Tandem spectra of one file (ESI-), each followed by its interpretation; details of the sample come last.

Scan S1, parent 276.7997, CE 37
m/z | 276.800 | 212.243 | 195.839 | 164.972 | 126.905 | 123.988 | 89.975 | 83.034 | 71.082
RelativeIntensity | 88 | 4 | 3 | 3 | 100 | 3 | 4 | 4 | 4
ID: Reads as inorganic or metal-containing ion. Estimated probability 0.65. Observed at 38.8 min.

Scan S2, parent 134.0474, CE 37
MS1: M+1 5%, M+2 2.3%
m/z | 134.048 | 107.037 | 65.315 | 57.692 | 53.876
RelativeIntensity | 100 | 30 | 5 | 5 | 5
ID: Likely formula C5H5N5 ([M-H]-, ion C5H4N5-). A better scan would help confirm this. Estimated probability 0.92. Observed at 38.8 min.
Possible structures for C5H5N5 [M-H]- (probability): Adenine, Nc1nc[nH]c2ncnc1-2, p=0.45; 1H-Pyrazolo[3,4-d]pyrimidin-4-amine, Nc1ncnc2[nH]ncc12, p=0.13; none of these, p=0.42
Assigned peaks: 107.037 = C4H3N4- (HCN lost); 134.048 = precursor

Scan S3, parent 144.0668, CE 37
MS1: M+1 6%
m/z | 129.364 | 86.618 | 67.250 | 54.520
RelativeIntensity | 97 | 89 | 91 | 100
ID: Composition C6H10NO3-; not identified further. A better scan would help confirm this. Some main peaks are unassigned, so the spectrum may be mixed. Observed at 38.8 min.

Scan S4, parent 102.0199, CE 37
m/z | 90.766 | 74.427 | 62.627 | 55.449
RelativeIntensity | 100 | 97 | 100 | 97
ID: Tentative composition C3H4NO3-. A better scan would help confirm this. Some main peaks are unassigned, so the spectrum may be mixed. The spectrum may be mixed. Observed at 38.7 min.

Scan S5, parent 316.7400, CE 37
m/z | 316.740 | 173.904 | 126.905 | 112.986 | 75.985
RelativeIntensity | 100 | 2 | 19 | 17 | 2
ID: Reads as inorganic or metal-containing ion. Estimated probability 0.65. Observed at 39.0 min.

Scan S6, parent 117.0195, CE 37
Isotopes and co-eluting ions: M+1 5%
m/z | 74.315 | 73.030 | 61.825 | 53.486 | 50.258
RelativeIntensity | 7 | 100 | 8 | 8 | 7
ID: Likely formula C4H6O4 ([M-H]-, ion C4H5O4-). A better scan would help confirm this. Estimated probability 0.92. Observed at 38.9 min.
Possible structures for C4H6O4 [M-H]- (probability): Succinic acid, O=C(O)CCC(=O)O, p=0.27; Methylmalonic acid, CC(C(=O)O)C(=O)O, p=0.03; none of these, p=0.70
Assigned peaks: 73.030 = C3H5O2- (CO2 lost)

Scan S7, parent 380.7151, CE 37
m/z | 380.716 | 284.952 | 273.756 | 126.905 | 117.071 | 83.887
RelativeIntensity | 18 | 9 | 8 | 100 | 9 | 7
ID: Reads as inorganic or metal-containing ion. Estimated probability 0.65. Observed at 39.0 min.

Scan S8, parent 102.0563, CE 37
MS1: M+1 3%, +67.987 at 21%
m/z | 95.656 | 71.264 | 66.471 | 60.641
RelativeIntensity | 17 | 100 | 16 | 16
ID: Tentative composition C4H8NO2-. May be an in-source fragment. Some main peaks are unassigned, so the spectrum may be mixed. Observed at 39.0 min.

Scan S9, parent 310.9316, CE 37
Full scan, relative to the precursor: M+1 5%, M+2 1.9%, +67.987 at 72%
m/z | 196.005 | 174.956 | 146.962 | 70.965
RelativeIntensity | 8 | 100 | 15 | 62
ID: Reads as inorganic or metal-containing ion. Estimated probability 0.65. Observed at 38.9 min.

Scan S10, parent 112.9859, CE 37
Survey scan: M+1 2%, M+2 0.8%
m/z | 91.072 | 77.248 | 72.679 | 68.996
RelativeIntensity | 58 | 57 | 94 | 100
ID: Composition C2F3O2-; not identified further. A better scan would help confirm this. Some main peaks are unassigned, so the spectrum may be mixed. Observed at 38.8 min.

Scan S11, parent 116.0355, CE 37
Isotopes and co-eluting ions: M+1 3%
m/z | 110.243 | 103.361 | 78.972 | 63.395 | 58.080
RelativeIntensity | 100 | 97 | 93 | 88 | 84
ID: Tentative composition C4H6NO3-. A better scan would help confirm this. Some main peaks are unassigned, so the spectrum may be mixed. Observed at 38.8 min.

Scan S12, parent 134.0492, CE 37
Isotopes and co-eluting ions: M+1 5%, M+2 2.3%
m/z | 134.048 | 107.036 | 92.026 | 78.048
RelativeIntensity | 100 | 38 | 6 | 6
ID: Likely formula C5H5N5 ([M-H]-, ion C5H4N5-). Estimated probability 0.77. Observed at 38.8 min.
Possible structures for C5H5N5 [M-H]- (probability): Adenine, Nc1nc[nH]c2ncnc1-2, p=0.40; none of these, p=0.60
Assigned peaks: 92.026 = C4H2N3- (CH2N2 lost); 107.036 = C4H3N4- (HCN lost); 134.048 = precursor

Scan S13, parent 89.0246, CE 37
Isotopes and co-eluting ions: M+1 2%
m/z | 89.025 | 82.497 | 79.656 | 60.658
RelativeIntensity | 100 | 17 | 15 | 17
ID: Composition C3H5O3-; not identified further. A better scan would help confirm this. Observed at 38.9 min.

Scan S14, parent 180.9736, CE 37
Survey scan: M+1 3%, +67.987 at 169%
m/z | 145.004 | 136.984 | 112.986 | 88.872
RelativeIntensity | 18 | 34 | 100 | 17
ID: Reads as inorganic or metal-containing ion. Estimated probability 0.65. Observed at 38.7 min.

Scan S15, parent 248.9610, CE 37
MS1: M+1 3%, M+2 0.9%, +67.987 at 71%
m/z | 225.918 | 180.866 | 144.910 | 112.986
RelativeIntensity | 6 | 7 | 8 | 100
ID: Reads as inorganic or metal-containing ion. Estimated probability 0.65. Observed at 38.9 min.

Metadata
Organism or sample type: Mus musculus
Instrument: Thermo Q Exactive Plus Orbitrap
This injection: time: 60 min after glutamine; genotype: GLS2 knockout; treatment: 5 mM glutamine resupply after glutamine-free medium; material: primary hepatocytes; chromatography: Other; HILICpak VT50 2D column (150 mm x 2.0 mm, 5 µm particle size, Shodex, Japan)
Title: GLS2KO vs WT mouse hepatocytes
